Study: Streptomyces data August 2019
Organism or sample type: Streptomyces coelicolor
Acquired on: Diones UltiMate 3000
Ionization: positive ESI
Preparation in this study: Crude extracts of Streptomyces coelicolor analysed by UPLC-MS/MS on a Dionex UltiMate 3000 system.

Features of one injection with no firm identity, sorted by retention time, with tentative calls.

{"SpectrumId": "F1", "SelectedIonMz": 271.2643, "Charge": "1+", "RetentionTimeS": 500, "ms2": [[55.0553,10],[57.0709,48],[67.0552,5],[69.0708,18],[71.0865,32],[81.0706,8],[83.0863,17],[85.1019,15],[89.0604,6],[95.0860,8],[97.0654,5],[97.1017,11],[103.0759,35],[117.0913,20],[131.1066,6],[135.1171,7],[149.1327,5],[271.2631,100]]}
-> Low-mass fragments fit 117.0913 C6H13O2+, 103.0759 C5H11O2+, 97.1017 C7H13+, 89.0604 C4H9O2+, 85.1019 C6H13+, 83.0863 C6H11+, 71.0865 C5H11+, 69.0708 C5H9+. No confident formula. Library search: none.

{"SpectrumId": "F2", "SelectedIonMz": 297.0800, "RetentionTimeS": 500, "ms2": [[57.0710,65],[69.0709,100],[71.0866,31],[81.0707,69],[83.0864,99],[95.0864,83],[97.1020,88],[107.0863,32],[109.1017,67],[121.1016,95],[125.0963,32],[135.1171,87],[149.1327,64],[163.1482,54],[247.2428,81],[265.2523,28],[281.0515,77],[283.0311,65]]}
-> Low-mass fragments fit 125.0963 C8H13O+, 121.1016 C9H13+, 109.1017 C8H13+, 107.0863 C8H11+, 97.1020 C7H13+, 95.0864 C7H11+, 83.0864 C6H11+, 81.0707 C6H9+. No confident formula. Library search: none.

{"SpectrumId": "F3", "SelectedIonMz": 239.1498, "Charge": "1+", "RetentionTimeS": 500, "ms2": [[59.9353,4],[89.0604,100,"C4H9O2+"],[133.0860,35,"C6H13O3+"],[134.9492,4],[171.9225,18],[215.9127,7],[233.9245,19],[239.1502,5,"C10H23O6+ precursor"]]}
-> [M+H]+ of C10H22O6; best candidate, uncertain: pentaethylene glycol, OCCOCCOCCOCCOCCO. Estimated probability 0.68.
Candidates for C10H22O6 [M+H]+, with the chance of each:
- pentaethylene glycol, OCCOCCOCCOCCOCCO (0.68)
- other (0.32)

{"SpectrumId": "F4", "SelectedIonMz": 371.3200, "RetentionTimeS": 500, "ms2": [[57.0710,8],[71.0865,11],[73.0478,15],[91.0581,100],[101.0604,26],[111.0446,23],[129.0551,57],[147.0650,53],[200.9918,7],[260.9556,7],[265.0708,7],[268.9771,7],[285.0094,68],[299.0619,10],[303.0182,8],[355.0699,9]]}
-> Low-mass fragments fit 129.0551 C6H9O3+, 111.0446 C6H7O2+, 101.0604 C5H9O2+, 71.0865 C5H11+. No confident formula. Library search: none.

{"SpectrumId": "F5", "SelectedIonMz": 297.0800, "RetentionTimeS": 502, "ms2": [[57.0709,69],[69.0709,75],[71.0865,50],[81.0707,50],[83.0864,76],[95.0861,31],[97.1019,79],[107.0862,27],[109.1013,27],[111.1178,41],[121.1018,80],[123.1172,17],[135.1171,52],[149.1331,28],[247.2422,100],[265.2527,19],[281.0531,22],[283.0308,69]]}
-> Low-mass fragments fit 135.1171 C10H15+, 123.1172 C9H15+, 121.1018 C9H13+, 111.1178 C8H15+, 109.1013 C8H13+, 107.0862 C8H11+, 97.1019 C7H13+, 95.0861 C7H11+, 83.0864 C6H11+, 81.0707 C6H9+, 71.0865 C5H11+. No confident formula. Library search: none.

{"SpectrumId": "F6", "SelectedIonMz": 239.1499, "Charge": "1+", "RetentionTimeS": 502, "ms2": [[80.0295,4],[89.0604,100,"C4H9O2+"],[133.0861,28,"C6H13O3+"],[171.9221,8],[192.8885,4],[203.9110,5],[205.9306,6],[215.9134,4],[233.9230,19]]}
-> [M+H]+ of C10H22O6; best candidate, uncertain: pentaethylene glycol, OCCOCCOCCOCCOCCO. Estimated probability 0.66.
Candidates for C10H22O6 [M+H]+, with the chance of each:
- pentaethylene glycol, OCCOCCOCCOCCOCCO (0.66)
- other (0.34)

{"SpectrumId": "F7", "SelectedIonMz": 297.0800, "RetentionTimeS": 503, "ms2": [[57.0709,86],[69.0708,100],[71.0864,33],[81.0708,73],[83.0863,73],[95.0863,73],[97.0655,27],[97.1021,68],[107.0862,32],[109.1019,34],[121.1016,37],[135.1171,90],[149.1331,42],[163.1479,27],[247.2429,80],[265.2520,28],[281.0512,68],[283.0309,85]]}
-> Low-mass fragments fit 135.1171 C10H15+, 121.1016 C9H13+, 109.1019 C8H13+, 107.0862 C8H11+, 97.1021 C7H13+, 97.0655 C6H9O+, 95.0863 C7H11+, 83.0863 C6H11+, 81.0708 C6H9+, 71.0864 C5H11+, 69.0708 C5H9+. No confident formula. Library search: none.

{"SpectrumId": "F8", "SelectedIonMz": 239.1499, "Charge": "1+", "RetentionTimeS": 503, "ms2": [[61.8964,3],[76.0190,4],[87.9504,4],[89.0605,100,"C4H9O2+"],[133.0866,35,"C6H13O3+"],[171.9227,18],[185.9003,4],[203.9110,5],[215.9116,5],[233.9223,10]]}
-> [M+H]+ of C10H22O6; best candidate, uncertain: pentaethylene glycol, OCCOCCOCCOCCOCCO. Estimated probability 0.66.
Candidates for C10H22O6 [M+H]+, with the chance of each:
- pentaethylene glycol, OCCOCCOCCOCCOCCO (0.66)
- other (0.34)

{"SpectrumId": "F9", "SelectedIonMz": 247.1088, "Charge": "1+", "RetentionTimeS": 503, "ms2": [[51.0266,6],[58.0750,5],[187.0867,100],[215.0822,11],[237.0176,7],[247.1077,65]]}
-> Mass differences fit CH4O to 215.0822, C2H4O2 to 187.0867. Tentative formulas, best first: C9H21NaO4P+ 0.69. The first would be C9H21O4P as [M+Na]+. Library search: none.

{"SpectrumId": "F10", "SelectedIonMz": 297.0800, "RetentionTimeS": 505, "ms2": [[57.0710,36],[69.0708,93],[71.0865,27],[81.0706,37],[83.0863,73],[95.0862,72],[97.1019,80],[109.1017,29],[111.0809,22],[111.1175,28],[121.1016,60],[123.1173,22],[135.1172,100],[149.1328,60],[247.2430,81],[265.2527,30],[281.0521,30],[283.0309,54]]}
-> Low-mass fragments fit 135.1172 C10H15+, 123.1173 C9H15+, 121.1016 C9H13+, 111.1175 C8H15+, 111.0809 C7H11O+, 109.1017 C8H13+, 97.1019 C7H13+, 95.0862 C7H11+, 83.0863 C6H11+, 81.0706 C6H9+, 69.0708 C5H9+. No confident formula. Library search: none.

{"SpectrumId": "F11", "SelectedIonMz": 239.1499, "Charge": "1+", "RetentionTimeS": 505, "ms2": [[59.0006,4],[63.0885,4],[69.0238,4],[89.0605,100,"C4H9O2+ from *CCOCCO"],[133.0861,35,"C6H13O3+ from *CCOCCOCCO"],[171.9217,9],[203.9111,5],[215.9121,17],[233.9220,6]]}
-> [M+H]+ of C10H22O6, probably pentaethylene glycol, OCCOCCOCCOCCOCCO. Class: Organooxygen compounds. Estimated probability 0.78.
Candidates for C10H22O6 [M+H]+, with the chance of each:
- pentaethylene glycol, OCCOCCOCCOCCOCCO (0.78)
- other (0.22)

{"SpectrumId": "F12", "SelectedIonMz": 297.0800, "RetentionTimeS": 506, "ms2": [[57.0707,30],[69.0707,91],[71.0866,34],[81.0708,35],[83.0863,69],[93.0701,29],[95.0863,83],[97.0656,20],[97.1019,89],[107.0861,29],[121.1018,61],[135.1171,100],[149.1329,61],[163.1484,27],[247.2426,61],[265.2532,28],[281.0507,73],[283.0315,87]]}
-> Low-mass fragments fit 121.1018 C9H13+, 107.0861 C8H11+, 97.1019 C7H13+, 97.0656 C6H9O+, 95.0863 C7H11+, 93.0701 C7H9+, 83.0863 C6H11+, 81.0708 C6H9+, 69.0707 C5H9+, 57.0707 C4H9+. No confident formula. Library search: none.

{"SpectrumId": "F13", "SelectedIonMz": 239.1499, "Charge": "1+", "RetentionTimeS": 506, "ms2": [[52.0735,3],[89.0605,100,"C4H9O2+ from *CCOCCO"],[133.0861,25,"C6H13O3+ from *CCOCCOCCO"],[145.0683,3],[171.9218,14],[214.9840,4],[220.1099,3],[221.0865,4],[233.9228,18]]}
-> [M+H]+ of C10H22O6, probably pentaethylene glycol, OCCOCCOCCOCCOCCO. Estimated probability 0.72.
Candidates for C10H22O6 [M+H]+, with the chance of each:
- pentaethylene glycol, OCCOCCOCCOCCOCCO (0.72)
- other (0.28)

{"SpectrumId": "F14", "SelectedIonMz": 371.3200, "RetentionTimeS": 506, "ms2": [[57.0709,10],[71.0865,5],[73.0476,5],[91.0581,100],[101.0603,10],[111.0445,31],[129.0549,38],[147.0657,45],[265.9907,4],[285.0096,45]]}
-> Low-mass fragments fit 129.0549 C6H9O3+, 111.0445 C6H7O2+, 101.0603 C5H9O2+. No confident formula. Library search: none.

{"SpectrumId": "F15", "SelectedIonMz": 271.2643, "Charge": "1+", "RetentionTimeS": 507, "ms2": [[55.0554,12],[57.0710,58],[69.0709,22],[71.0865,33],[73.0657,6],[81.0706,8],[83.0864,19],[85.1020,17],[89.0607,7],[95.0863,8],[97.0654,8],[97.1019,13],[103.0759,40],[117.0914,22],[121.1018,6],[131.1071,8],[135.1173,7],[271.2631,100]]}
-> Low-mass fragments fit 131.1071 C7H15O2+, 117.0914 C6H13O2+, 103.0759 C5H11O2+, 97.1019 C7H13+, 89.0607 C4H9O2+, 85.1020 C6H13+, 83.0864 C6H11+, 73.0657 C4H9O+, 71.0865 C5H11+. No confident formula. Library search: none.

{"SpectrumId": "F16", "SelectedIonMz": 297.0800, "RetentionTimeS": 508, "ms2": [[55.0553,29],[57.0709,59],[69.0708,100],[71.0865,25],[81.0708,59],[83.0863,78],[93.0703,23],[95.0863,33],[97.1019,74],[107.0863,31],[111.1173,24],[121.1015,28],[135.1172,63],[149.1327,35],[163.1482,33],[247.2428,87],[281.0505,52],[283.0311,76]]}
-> Low-mass fragments fit 135.1172 C10H15+, 121.1015 C9H13+, 111.1173 C8H15+, 107.0863 C8H11+, 97.1019 C7H13+, 95.0863 C7H11+, 93.0703 C7H9+, 83.0863 C6H11+, 81.0708 C6H9+, 71.0865 C5H11+, 69.0708 C5H9+. No confident formula. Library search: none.

{"SpectrumId": "F17", "SelectedIonMz": 239.1499, "Charge": "1+", "RetentionTimeS": 508, "ms2": [[57.9166,3],[89.0605,100,"C4H9O2+"],[133.0860,32,"C6H13O3+"],[171.9219,15],[215.9127,4]]}
-> [M+H]+ of C10H22O6; best candidate, uncertain: pentaethylene glycol, OCCOCCOCCOCCOCCO. Class: Organooxygen compounds. Estimated probability 0.67.
Candidates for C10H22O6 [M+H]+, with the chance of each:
- pentaethylene glycol, OCCOCCOCCOCCOCCO (0.67)
- other (0.33)

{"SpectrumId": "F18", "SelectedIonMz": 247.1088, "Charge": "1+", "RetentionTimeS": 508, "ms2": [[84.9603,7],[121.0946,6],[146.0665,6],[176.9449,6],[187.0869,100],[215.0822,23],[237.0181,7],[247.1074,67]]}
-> Mass differences fit CH4O to 215.0822, C2H4O2 to 187.0869. No confident formula. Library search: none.

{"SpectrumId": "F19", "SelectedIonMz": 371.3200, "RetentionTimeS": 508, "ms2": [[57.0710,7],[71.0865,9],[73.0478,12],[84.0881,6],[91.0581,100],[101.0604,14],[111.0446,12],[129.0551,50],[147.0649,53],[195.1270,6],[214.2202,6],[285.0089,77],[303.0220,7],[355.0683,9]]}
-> Low-mass fragments fit 129.0551 C6H9O3+, 111.0446 C6H7O2+, 101.0604 C5H9O2+. No confident formula. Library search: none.

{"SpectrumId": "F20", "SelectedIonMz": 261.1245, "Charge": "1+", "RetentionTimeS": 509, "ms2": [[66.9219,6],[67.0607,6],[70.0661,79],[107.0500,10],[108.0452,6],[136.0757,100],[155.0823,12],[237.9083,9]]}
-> Low-mass fragments fit 155.0823 C7H11N2O2+, 108.0452 C6H6NO+, 107.0500 C7H7O+. No confident formula. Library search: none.

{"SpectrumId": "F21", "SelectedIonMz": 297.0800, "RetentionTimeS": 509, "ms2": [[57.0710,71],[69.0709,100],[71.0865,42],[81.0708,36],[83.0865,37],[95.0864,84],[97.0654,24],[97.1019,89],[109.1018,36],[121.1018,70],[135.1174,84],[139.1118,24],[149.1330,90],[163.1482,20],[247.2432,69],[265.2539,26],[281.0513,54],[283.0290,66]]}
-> Low-mass fragments fit 135.1174 C10H15+, 121.1018 C9H13+, 109.1018 C8H13+, 97.1019 C7H13+, 97.0654 C6H9O+, 95.0864 C7H11+, 83.0865 C6H11+, 81.0708 C6H9+, 71.0865 C5H11+. No confident formula. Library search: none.

{"SpectrumId": "F22", "SelectedIonMz": 239.1499, "Charge": "1+", "RetentionTimeS": 509, "ms2": [[56.0503,5],[63.0638,4],[89.0605,100,"C4H9O2+ from *CCOCCO"],[103.8691,4],[133.0859,32,"C6H13O3+ from *CCOCCOCCO"],[153.1284,4],[168.9101,4],[171.9222,15],[215.9121,14],[233.9235,15]]}
-> [M+H]+ of C10H22O6, probably pentaethylene glycol, OCCOCCOCCOCCOCCO. Estimated probability 0.72.
Candidates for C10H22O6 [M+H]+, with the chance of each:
- pentaethylene glycol, OCCOCCOCCOCCOCCO (0.72)
- other (0.28)

{"SpectrumId": "F23", "SelectedIonMz": 297.2800, "Charge": "1+", "RetentionTimeS": 510, "ms2": [[57.0709,64,"C4H9+"],[69.0708,73,"C5H9+"],[71.0865,56,"C5H11+"],[81.0707,61,"C6H9+"],[83.0862,93,"C6H11+"],[93.0705,22,"C7H9+"],[95.0862,63,"C7H11+"],[97.0652,24,"C6H9O+"],[97.1017,71,"C7H13+"],[107.0864,40,"C8H11+"],[109.1016,61,"C8H13+"],[111.1172,24,"C8H15+"],[121.1010,85,"C9H13+"],[135.1170,80,"C10H15+"],[149.1327,59,"C11H17+"],[247.2423,100],[265.2529,25],[283.0306,55]]}
-> Ion formula C19H37O2+; adduct and structure open. Class: Fatty Acyls. Estimated probability 1.00.

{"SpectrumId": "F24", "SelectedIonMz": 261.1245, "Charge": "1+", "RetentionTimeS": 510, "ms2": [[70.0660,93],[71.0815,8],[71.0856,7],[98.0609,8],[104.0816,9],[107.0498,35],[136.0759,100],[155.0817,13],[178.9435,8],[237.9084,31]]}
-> Low-mass fragments fit 107.0498 C7H7O+, 98.0609 C5H8NO+, 71.0856 C5H11+, 70.0660 C4H8N+. Possible markers: 70.0660 (proline immonium). No confident formula. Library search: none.

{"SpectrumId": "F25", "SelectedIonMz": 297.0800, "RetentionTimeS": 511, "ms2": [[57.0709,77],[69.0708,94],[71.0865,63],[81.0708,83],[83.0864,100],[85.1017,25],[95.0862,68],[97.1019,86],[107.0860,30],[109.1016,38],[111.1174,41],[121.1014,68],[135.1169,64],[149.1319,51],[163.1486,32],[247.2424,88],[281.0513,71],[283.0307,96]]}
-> Low-mass fragments fit 121.1014 C9H13+, 111.1174 C8H15+, 109.1016 C8H13+, 107.0860 C8H11+, 97.1019 C7H13+, 95.0862 C7H11+, 85.1017 C6H13+, 83.0864 C6H11+, 81.0708 C6H9+, 69.0708 C5H9+. No confident formula. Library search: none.
